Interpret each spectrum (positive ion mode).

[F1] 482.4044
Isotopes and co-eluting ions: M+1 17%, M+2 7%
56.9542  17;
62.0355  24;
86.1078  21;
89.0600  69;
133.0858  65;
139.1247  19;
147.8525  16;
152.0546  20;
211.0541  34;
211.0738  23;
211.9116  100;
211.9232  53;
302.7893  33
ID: Unassigned. Elutes at 4.9 min. Collision energy 30.

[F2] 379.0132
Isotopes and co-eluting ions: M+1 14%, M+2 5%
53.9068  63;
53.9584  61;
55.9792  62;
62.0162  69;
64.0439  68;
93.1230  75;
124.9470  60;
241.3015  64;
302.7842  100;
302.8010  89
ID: Reads as inorganic or metal-containing ion. Elutes at 4.9 min. Collision energy 30.

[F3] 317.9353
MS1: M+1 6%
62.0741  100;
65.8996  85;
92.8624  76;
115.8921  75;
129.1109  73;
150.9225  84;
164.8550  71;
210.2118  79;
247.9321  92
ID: Reads as inorganic or metal-containing ion. Elutes at 4.9 min. Collision energy 30.

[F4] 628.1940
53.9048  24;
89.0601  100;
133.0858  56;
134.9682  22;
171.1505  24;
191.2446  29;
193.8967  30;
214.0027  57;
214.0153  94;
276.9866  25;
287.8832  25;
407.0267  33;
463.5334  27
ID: Unknown. The spectrum may be mixed. Elutes at 4.9 min. Collision energy 30.

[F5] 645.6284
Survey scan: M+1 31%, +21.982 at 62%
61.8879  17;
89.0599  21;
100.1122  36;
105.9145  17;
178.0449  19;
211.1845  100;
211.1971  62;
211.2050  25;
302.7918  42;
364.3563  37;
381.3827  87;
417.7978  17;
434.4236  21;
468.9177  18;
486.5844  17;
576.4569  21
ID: Tentative composition C42H81N2O2+. Much of the strong signal is not assigned to this ion. Elutes at 4.9 min. Collision energy 30.

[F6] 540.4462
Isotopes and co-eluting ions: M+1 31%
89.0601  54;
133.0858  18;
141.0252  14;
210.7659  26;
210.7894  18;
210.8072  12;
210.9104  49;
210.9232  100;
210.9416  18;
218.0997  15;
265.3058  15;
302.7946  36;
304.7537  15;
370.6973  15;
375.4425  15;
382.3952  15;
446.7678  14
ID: Not annotated. Elutes at 4.9 min. Collision energy 30.

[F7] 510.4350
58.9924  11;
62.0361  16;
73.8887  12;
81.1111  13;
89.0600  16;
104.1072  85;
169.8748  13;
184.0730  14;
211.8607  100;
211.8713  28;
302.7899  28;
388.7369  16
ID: Not annotated. The spectrum may be mixed. Elutes at 4.9 min. Collision energy 30.

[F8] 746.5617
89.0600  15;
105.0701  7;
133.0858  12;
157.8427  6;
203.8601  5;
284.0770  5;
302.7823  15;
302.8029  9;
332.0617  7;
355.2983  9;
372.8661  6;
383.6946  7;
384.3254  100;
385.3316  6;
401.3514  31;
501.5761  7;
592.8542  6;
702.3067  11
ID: No annotation. The spectrum may be mixed. Elutes at 4.9 min. Collision energy 30.

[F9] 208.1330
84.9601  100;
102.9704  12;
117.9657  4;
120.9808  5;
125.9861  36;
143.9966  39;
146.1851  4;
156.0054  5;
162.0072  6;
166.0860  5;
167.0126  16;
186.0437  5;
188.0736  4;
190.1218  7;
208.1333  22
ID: Tentative composition C12H18NO2+. This spectrum alone may not be enough to confirm it. Much of the strong signal is not assigned to this ion. The spectrum may be mixed. Elutes at 4.9 min. Collision energy 30.

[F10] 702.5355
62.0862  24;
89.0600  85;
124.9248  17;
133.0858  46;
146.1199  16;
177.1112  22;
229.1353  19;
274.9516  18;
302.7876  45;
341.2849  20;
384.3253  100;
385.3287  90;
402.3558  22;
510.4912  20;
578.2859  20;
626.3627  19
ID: Tentative composition C35H76NO12+. The spectrum may be mixed. Elutes at 4.9 min. Collision energy 30.

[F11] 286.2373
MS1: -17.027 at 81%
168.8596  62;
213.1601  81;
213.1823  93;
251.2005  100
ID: Tentative composition C16H32NO3+. Much of the strong signal is not assigned to this ion. Elutes at 4.9 min. Collision energy 30.

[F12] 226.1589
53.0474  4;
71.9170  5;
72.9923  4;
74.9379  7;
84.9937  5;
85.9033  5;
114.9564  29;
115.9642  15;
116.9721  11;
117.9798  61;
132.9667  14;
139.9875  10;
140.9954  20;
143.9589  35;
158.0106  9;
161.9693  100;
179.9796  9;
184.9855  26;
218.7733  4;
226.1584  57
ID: Reads as inorganic or metal-containing ion. The spectrum may be mixed. Elutes at 4.9 min. Collision energy 30.

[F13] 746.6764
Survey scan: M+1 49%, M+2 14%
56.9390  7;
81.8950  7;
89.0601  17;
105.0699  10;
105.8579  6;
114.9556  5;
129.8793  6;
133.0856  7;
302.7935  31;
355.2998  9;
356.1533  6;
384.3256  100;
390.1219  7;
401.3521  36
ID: Unassigned. Elutes at 4.9 min. Collision energy 30.

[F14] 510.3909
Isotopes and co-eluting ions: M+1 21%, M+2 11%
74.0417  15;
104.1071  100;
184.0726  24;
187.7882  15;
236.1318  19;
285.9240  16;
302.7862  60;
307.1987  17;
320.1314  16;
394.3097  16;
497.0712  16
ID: Tentatively the lipid LPC O-18:0 (C26H56NO6P, [M+H]+). Elutes at 4.9 min. Collision energy 30.

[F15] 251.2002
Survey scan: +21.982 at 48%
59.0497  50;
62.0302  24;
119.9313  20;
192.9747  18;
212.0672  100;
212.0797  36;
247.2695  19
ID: Tentative composition C16H27O2+. A better scan would help confirm this. Much of the strong signal is not assigned to this ion. Elutes at 5.0 min. Collision energy 30.

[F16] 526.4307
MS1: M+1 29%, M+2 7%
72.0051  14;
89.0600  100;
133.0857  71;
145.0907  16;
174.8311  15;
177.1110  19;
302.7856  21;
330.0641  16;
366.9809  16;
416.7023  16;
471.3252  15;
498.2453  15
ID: Tentative composition C27H60NO8+. This spectrum alone may not be enough to confirm it. Elutes at 5.0 min. Collision energy 30.
Chance of each structure for C27H56O8 [M+NH4]+: 13% CCCCCCCCCCCCCOCCOCCOCCOCCOCCOCCOCCO; 10% CC(C)CCCCCCCCCCOCCOCCOCCOCCOCCOCCOCCO; 77% none of these

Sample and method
MS platform: Thermo Q Exactive HF-X Orbitrap
Sample metadata: run type: pooled QC; method: data-dependent MS2, positive mode; chromatography: Reversed phase; Thermo Accucore C30 (150 x 2.1mm,2.6um); material: Hep3B Cells
Title: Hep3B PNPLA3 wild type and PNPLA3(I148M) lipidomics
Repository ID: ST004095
